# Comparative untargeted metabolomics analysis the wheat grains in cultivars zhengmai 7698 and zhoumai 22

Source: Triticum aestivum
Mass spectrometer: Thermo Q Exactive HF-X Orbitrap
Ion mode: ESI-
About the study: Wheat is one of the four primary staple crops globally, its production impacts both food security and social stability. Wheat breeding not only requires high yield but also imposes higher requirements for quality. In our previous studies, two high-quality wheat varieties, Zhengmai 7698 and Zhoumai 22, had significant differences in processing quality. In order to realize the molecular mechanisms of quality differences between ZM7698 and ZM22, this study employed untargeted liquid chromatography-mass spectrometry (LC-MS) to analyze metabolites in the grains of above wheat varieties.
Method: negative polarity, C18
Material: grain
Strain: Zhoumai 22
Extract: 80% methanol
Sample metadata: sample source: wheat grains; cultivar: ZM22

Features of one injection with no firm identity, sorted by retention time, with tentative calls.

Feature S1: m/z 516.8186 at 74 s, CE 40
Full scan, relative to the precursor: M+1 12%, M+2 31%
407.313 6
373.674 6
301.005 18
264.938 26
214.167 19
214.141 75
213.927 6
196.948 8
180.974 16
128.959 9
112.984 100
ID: Reads as inorganic or metal-containing ion.

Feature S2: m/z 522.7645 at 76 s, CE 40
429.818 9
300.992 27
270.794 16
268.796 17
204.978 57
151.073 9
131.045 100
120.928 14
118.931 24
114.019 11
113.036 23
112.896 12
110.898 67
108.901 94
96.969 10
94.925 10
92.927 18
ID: Reads as inorganic or metal-containing ion. The spectrum may be mixed.

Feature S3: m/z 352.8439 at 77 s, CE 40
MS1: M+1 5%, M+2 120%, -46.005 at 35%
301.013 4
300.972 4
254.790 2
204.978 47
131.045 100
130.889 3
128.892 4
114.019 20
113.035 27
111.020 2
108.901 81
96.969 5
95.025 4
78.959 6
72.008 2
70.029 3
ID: No confident formula. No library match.

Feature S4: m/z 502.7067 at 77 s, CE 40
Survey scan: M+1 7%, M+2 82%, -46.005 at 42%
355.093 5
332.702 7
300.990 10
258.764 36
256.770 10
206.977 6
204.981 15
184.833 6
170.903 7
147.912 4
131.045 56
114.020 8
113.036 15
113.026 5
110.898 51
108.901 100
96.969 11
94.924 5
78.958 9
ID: Reads as inorganic or metal-containing ion.

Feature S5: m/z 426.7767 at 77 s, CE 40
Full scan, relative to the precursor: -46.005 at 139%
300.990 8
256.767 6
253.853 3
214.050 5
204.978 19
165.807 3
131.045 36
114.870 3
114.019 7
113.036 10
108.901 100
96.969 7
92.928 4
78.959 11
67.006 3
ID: Reads as inorganic or metal-containing ion.

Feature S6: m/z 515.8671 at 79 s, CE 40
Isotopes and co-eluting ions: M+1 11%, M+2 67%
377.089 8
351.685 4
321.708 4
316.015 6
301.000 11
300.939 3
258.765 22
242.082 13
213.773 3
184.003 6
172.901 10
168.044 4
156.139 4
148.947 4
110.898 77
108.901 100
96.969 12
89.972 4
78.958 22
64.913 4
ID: Reads as inorganic or metal-containing ion.

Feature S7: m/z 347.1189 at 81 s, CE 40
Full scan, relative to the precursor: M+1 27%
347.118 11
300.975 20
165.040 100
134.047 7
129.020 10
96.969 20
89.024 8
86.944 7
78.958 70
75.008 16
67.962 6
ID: No confident formula. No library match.

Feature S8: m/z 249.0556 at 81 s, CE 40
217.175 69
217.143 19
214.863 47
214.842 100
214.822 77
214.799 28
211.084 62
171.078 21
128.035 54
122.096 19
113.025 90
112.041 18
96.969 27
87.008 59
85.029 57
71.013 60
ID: No confident formula. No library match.

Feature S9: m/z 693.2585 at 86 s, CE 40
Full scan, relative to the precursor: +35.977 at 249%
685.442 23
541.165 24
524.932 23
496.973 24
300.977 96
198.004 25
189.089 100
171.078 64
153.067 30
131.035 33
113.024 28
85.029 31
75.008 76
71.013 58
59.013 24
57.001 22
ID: No confident formula. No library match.

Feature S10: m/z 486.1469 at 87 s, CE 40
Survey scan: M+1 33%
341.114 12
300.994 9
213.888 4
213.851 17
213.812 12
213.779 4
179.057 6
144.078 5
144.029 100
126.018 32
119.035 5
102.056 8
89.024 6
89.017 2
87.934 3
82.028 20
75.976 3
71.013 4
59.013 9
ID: Likely formula C17H29NO15 ([M-H]-, ion C17H28NO15-).
Peak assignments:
- 59.013 C2H3O2-
- 71.013 C3H3O2-
- 82.028 C4H4NO-
- 89.024 C3H5O3-
- 102.056 C4H8NO2-
- 119.035 C4H7O4-
- 126.018 C5H4NO3-
- 144.029 C5H6NO4-

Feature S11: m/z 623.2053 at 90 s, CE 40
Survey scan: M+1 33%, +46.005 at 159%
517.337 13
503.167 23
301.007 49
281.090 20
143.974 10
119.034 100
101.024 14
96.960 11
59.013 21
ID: No confident formula. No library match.

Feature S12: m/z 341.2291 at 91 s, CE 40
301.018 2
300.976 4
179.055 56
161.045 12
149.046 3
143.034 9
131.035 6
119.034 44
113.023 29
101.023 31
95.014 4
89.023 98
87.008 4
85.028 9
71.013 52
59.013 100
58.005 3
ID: No confident formula. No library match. The spectrum may be mixed.

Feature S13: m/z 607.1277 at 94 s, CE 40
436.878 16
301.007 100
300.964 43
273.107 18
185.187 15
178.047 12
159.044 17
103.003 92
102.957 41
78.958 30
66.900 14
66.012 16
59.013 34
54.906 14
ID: No confident formula. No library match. The spectrum may be mixed.

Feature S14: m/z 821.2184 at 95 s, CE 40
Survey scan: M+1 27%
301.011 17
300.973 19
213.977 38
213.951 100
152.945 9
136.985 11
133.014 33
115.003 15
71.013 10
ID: No confident formula. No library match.

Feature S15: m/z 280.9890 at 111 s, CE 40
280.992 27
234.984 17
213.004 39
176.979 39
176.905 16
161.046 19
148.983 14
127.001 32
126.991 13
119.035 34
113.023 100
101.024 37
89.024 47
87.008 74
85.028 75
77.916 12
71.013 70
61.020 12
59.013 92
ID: No confident formula. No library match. The spectrum may be mixed.

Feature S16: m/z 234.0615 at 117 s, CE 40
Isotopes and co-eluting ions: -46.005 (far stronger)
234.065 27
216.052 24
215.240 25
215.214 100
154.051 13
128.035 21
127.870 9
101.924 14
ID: Best ion formula, uncertain: C8H12NO7-. A better scan would help confirm this. Much of the strong signal is not assigned to this ion.

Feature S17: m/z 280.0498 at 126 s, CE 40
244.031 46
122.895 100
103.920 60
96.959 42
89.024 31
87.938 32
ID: Reads as inorganic or metal-containing ion.

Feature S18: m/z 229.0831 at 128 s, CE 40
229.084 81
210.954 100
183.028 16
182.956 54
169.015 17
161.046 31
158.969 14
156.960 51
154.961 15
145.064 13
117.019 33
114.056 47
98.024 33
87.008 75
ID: No confident formula. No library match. The spectrum may be mixed.

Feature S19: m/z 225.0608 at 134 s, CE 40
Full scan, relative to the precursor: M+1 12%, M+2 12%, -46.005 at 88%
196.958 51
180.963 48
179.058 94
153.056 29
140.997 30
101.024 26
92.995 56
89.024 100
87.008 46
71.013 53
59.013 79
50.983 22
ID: No confident formula. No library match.
